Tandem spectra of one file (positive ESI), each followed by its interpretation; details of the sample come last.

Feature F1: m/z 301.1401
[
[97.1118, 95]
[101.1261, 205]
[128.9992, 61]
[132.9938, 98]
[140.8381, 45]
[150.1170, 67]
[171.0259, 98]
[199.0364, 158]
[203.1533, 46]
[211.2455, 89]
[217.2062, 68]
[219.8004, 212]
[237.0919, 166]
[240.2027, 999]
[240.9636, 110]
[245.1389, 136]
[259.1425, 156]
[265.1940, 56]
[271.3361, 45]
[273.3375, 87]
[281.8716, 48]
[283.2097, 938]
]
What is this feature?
The ion is C16H22NaO4+. Another ion of the same compound would help confirm this. tR 1456 s.

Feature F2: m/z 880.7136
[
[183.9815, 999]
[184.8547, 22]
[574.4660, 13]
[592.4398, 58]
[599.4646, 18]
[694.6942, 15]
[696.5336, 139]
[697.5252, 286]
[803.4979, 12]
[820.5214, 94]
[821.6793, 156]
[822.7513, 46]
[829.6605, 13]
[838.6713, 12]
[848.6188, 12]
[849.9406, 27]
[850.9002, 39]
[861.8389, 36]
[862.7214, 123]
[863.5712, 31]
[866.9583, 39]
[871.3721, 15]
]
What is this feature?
The ion is C52H99NO7P+. This scan alone may not settle the call. tR 1457 s.

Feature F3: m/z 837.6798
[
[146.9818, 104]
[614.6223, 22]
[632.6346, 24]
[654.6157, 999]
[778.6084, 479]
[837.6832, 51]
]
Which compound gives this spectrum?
Probably SM 42:1;O2, C47H95N2O6P, as [M+Na]+. (p = 0.83). tR 1458 s.
Annotated peaks: 837.6832 = C47H95N2NaO6P+ precursor; 778.6084 = C44H86NNaO6P+ loss of C3H9N; 146.9818 = C2H5NaO4P+

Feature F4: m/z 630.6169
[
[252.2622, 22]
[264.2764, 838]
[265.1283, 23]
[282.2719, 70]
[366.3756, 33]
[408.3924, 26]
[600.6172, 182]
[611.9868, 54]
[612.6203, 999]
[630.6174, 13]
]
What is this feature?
The ion is C42H80NO2+. This scan alone may not settle the call. Some main peaks are unassigned, so the spectrum may be mixed. tR 1460 s.

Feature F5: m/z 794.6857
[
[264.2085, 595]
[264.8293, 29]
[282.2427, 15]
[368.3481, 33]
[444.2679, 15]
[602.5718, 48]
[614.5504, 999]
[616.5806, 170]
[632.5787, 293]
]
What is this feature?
The ion is C48H92NO7+. This scan alone may not settle the call. tR 1461 s.

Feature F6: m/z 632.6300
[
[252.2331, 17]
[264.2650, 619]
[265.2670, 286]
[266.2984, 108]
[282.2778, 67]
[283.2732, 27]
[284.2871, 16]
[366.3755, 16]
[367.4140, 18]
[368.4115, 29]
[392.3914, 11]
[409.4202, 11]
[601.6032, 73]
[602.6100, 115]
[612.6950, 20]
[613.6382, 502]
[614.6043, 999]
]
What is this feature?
The ion is C42H82NO2+. This scan alone may not settle the call. Some main peaks are unassigned, so the spectrum may be mixed. tR 1464 s.

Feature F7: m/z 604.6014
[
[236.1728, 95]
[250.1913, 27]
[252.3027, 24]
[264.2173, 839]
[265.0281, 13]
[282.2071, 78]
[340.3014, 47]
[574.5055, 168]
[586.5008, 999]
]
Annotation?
Tentative composition C40H78NO2+. This scan alone may not settle the call. Some main peaks are unassigned, so the spectrum may be mixed. tR 1465 s.

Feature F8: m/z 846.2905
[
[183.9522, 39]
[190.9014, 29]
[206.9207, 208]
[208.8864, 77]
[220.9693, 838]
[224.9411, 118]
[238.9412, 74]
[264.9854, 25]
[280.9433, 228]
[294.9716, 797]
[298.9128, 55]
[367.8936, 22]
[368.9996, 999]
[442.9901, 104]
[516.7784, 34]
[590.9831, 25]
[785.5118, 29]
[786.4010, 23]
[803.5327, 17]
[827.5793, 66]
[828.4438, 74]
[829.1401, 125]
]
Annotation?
Likely siloxane background ion. This scan alone may not settle the call. (p = 0.93). tR 1466 s.

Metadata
Instrument: LTQ Velos ETD
Sample: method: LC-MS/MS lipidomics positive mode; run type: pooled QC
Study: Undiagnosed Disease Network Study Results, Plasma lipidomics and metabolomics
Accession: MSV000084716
